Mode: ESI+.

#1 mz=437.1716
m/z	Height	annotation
437.171	59	precursor
420.145	99	C24H22NO6+ (loss of NH3)
394.147	5
379.101	7
378.097	100	C21H16NO6+ (loss of C3H9N)
366.098	6	C20H16NO6+ (loss of C4H9N)
324.191	6
229.155	15
133.086	28
120.081	21	C8H10N+
116.072	5	C5H10NO2+
89.060	65
86.097	37	C5H12N+
84.081	15	C5H10N+
73.029	7	C3H5O2+
72.081	94	C4H10N+
71.069	6
70.065	47	C4H8N+
Annotation: Best ion formula, uncertain: C24H25N2O6+. Observed at 204 s.

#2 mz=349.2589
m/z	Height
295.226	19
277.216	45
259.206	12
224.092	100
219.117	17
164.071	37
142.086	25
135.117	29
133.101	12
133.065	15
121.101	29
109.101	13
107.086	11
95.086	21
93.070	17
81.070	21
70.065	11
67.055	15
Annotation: Neutral losses: 3 H2O to 295.226. By mass alone: 135.117 C10H15+, 133.101 C10H13+, 121.101 C9H13+, 109.101 C8H13+, 107.086 C8H11+, 95.086 C7H11+, 93.070 C7H9+, 81.070 C6H9+, 70.065 C4H8N+, 67.055 C5H7+. Observed at 208 s.

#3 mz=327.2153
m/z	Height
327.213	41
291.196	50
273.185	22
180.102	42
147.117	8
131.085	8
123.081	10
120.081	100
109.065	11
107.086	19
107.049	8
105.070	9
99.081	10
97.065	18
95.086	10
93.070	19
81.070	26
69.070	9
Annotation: By mass alone: 147.117 C11H15+, 131.085 C10H11+, 123.081 C8H11O+, 120.081 C8H10N+, 107.086 C8H11+, 105.070 C8H9+, 99.081 C6H11O+, 95.086 C7H11+, 93.070 C7H9+, 81.070 C6H9+, 69.070 C5H9+. Often a marker: 120.081 (phenylalanine immonium); isomers are possible. Observed at 210 s.

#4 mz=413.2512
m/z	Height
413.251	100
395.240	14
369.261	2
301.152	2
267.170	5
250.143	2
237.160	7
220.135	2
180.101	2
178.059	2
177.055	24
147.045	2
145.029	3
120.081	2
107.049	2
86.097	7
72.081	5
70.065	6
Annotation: Neutral losses: H2O to 395.240. By mass alone: 120.081 C8H10N+, 86.097 C5H12N+, 72.081 C4H10N+, 70.065 C4H8N+. Often a marker: 86.097 (leucine or isoleucine immonium), 70.065 (proline immonium); isomers are possible. Observed at 209 s.

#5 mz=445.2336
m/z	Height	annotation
445.235	25	precursor
314.206	3
268.174	7
267.170	65	C14H23N2O3+
251.148	12
250.144	100	C14H20NO3+
249.159	3
245.186	28	C12H25N2O3+
201.124	43	C9H17N2O3+
179.071	16	C10H11O3+
173.129	54	C8H17N2O2+
137.060	53	C8H9O2+
120.081	4	C8H10N+
118.086	3
86.097	100	C5H12N+
72.081	69	C4H10N+
70.066	11	C4H8N+
60.045	3
Annotation: [M+H]+ of C24H32N2O6; best candidate, uncertain: JBIR-94, COc1cc(CCC(=O)NCCCCNC(=O)CCc2ccc(O)c(OC)c2)ccc1O. Observed at 201 s.
Possible structures for C24H32N2O6 [M+H]+ (probability): JBIR-94, COc1cc(CCC(=O)NCCCCNC(=O)CCc2ccc(O)c(OC)c2)ccc1O: 61%; COc1ccc(CCC(=O)NCCCCNC(=O)CCc2ccc(OC)c(O)c2)cc1O (in silico): 3%; something else: 36%

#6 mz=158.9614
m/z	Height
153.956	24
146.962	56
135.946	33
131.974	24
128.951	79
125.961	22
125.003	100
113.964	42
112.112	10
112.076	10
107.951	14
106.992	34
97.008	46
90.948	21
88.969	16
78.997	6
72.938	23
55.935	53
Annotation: Reads as inorganic or metal-containing ion. Observed at 211 s.

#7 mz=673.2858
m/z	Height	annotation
642.262	9
431.930	8
361.117	26
344.174	22
343.165	8
215.139	8	C10H19N2O3+
204.062	7	C6H10N3O5+
183.149	8	C10H19N2O+
163.061	10
159.092	9	C10H11N2+
136.077	7	C8H10NO+
129.102	9	C6H13N2O+
120.081	14	C8H10N+
86.097	100	C5H12N+
84.081	13	C5H10N+
84.045	8	C4H6NO+
72.081	31	C4H10N+
70.066	60	C4H8N+
Annotation: Best ion formula, uncertain: C34H42N4NaO9+. A better scan would help confirm this. Observed at 204 s.

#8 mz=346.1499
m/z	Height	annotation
329.124	24	C15H21O8+ (loss of NH3)
207.102	68	C12H15O3+
189.091	28	C12H13O2+
179.106	9	C11H15O2+
165.091	12	C10H13O2+
161.096	100	C11H13O+
147.116	8	C11H15+
147.081	25	C10H11O+
145.102	9	C11H13+
133.102	30	C10H13+
123.081	10	C8H11O+
119.086	22	C9H11+
99.044	13	C5H7O2+
97.065	9	C6H9O+
95.086	8	C7H11+
93.070	9	C7H9+
86.097	12
81.070	12	C6H9+
Annotation: Likely formula C15H20O8 ([M+NH4]+, ion C15H24NO8+). Observed at 211 s.
Possible structures for C15H20O8 [M+NH4]+ (probability): CC(=CC=CCC(C)C(CC(=O)O)OC(=O)CC(=O)O)C(=O)O (in silico): 10%; something else: 90%

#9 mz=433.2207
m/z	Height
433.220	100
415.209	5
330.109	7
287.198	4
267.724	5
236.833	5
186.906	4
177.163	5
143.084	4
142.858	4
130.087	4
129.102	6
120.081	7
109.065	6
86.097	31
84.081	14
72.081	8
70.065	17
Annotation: Neutral losses: H2O to 415.209. By mass alone: 130.087 C6H12NO2+, 120.081 C8H10N+, 109.065 C7H9O+, 86.097 C5H12N+, 84.081 C5H10N+, 72.081 C4H10N+, 70.065 C4H8N+. Often a marker: 120.081 (phenylalanine immonium), 86.097 (leucine or isoleucine immonium), 84.081 (lysine or pipecolate immonium); isomers are possible. Observed at 202 s.

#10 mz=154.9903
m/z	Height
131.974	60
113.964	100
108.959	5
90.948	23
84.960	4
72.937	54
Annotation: Reads as inorganic or metal-containing ion. Observed at 209 s.

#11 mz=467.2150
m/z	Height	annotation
467.216	100	precursor
406.130	4
354.200	20
241.116	4	C9H18N2NaO4+
203.118	11	C12H15N2O+
156.077	26
143.118	4	C7H15N2O+
132.101	4	C6H14NO2+
129.102	3	C6H13N2O+
126.022	3
120.081	20	C8H10N+
114.067	3
110.071	16
86.097	41	C5H12N+
84.081	6	C5H10N+
84.045	3	C4H6NO+
72.081	17	C4H10N+
70.065	13	C4H8N+
Annotation: [M+Na]+ of C24H32N2O6; best candidate, uncertain: JBIR-94, COc1cc(CCC(=O)NCCCCNC(=O)CCc2ccc(O)c(OC)c2)ccc1O. Likely class: Phenols. Another ion of the same compound would help confirm this. Observed at 201 s.

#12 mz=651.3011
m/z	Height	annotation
339.133	7	C19H19N2O4+
263.091	6	C14H15O5+
251.741	5
215.140	6	C10H19N2O3+
201.124	9	C9H17N2O3+
166.087	7	C9H12NO2+
140.071	6	C7H10NO2+
136.076	8	C8H10NO+
129.102	7	C6H13N2O+
122.060	5	C7H8NO+
120.081	27	C8H10N+
114.065	5
86.097	100	C5H12N+
84.081	8	C5H10N+
72.081	13	C4H10N+
70.066	35	C4H8N+
Annotation: Best ion formula, uncertain: C34H43N4O9+. Another ion of the same compound would help confirm this. Observed at 205 s.

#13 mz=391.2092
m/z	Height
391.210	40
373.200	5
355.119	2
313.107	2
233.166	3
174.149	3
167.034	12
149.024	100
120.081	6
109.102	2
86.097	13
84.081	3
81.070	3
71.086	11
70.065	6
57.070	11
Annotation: By mass alone: 120.081 C8H10N+, 86.097 C5H12N+, 71.086 C5H11+, 70.065 C4H8N+, 57.070 C4H9+. Observed at 212 s.

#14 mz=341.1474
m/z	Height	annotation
341.148	100	precursor
313.152	2	C16H22N2NaO3+ (loss of CO)
300.059	1
218.075	2
217.071	49	C10H12NNaO3+•
130.064	1
126.092	1
123.118	1
111.080	2
110.072	2
109.102	1
95.049	1
86.097	2
85.065	1
83.049	1
81.070	2	C6H9+
69.070	1
59.050	1
Annotation: Likely formula C17H22N2O4 ([M+Na]+, ion C17H22N2NaO4+). Another ion of the same compound would help confirm this. Observed at 209 s.

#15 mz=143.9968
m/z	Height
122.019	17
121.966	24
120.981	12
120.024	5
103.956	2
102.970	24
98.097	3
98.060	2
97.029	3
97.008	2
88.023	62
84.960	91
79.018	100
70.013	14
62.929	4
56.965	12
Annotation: Reads as inorganic or metal-containing ion. A better scan would help confirm this. Observed at 207 s.
